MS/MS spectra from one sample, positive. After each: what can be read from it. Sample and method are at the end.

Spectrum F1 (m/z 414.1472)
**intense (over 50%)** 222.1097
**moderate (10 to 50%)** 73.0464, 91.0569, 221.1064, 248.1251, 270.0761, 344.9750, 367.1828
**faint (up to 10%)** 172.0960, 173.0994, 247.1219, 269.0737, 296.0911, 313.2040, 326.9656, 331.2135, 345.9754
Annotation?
Tentative composition C21H24N3O4S+. A better scan would help confirm this. Some main peaks are unassigned, so the spectrum may be mixed. Elutes at 10.9 min.

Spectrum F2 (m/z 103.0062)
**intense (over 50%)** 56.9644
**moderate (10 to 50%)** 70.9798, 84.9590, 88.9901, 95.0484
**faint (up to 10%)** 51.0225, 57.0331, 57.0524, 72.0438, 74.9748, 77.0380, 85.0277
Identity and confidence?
Reads as inorganic or metal-containing ion. Elutes at 10.9 min.

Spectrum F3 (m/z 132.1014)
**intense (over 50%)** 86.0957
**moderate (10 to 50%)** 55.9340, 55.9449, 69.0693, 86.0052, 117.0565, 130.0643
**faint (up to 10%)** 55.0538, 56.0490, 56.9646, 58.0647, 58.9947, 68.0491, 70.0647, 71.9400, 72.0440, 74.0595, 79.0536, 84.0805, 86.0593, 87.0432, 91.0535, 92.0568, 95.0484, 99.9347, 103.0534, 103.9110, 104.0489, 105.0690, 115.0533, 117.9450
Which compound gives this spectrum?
Tentatively Isoleucine, CCC(C)C(N)C(=O)O or a related isomer (C6H13NO2, [M+H]+). Likely class: Carboxylic acids and derivatives. Elutes at 10.9 min.
Ranked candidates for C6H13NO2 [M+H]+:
- Isoleucine, CCC(C)C(N)C(=O)O 53%
- Leucine, CC(C)CC(N)C(=O)O 5%
- other 42%
Peak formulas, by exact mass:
- m/z 56.0490 C3H6N+ (loss of C3H8O2)
- m/z 58.0647 C3H8N+ (loss of C3H6O2)
- m/z 69.0693 C5H9+ (loss of CH5NO2)
- m/z 86.0593 C4H8NO+ (loss of C2H6O)
- m/z 86.0957 C5H12N+ (loss of CH2O2)

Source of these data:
Organism: Homo sapiens
Acquired on: Orbitrap Fusion Lumos
Study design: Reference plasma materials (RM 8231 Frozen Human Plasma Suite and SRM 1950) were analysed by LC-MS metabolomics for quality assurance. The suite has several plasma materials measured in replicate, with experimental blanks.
This injection: material: plasma (NIST RM 8231 suite); group: suite 2 material C; method: C18 HSS T3, positive mode; extract: cold ethanol protein precipitation
Dataset: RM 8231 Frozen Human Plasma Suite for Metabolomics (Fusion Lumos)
